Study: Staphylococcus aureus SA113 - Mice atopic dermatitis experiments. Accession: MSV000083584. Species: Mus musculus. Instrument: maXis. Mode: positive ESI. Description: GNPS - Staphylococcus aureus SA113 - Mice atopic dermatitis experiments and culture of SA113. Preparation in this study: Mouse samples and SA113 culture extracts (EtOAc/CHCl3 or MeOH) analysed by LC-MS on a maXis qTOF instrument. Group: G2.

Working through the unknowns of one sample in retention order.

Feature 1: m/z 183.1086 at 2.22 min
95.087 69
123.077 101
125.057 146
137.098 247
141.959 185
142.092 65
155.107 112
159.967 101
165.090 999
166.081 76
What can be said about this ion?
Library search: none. No formula scored well.

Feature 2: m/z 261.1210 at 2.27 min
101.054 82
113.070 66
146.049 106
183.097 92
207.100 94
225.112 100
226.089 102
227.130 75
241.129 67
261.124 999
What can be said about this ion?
Tentative composition C14H17N2O3+.

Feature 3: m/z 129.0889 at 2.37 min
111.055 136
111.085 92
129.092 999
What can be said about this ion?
Composition C7H13O2+; not identified further. A better scan would help confirm this.

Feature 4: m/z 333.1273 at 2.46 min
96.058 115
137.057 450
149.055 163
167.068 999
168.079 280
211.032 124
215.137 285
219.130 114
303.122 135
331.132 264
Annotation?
The ion at 167.068 would be the monomer if this is a proton-bound dimer. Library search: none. Tentative formulas, best first: C13H21N2O8+, score 0.17. Mass differences fit CH2O to 303.122.

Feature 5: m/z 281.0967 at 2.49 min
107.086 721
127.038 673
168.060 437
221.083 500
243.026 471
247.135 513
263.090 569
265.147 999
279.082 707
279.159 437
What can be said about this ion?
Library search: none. No formula scored well. Mass differences fit H2O to 263.090.

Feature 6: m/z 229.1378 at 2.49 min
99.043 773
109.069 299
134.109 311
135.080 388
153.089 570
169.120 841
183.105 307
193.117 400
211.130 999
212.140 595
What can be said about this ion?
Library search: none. No formula scored well. Mass differences fit H2O to 211.130, C2H4O2 to 169.120.

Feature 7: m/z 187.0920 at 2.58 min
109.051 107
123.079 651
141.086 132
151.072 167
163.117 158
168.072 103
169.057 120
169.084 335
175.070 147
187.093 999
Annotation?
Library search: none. Tentative formulas, best first: C7H16NaO4+, score 0.12. Mass differences fit H2O to 169.084, 2 H2O to 151.072, CH2O2 + H2O to 123.079.

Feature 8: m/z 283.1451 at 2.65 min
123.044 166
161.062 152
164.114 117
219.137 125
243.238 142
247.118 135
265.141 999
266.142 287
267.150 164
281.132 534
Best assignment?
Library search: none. No formula scored well.
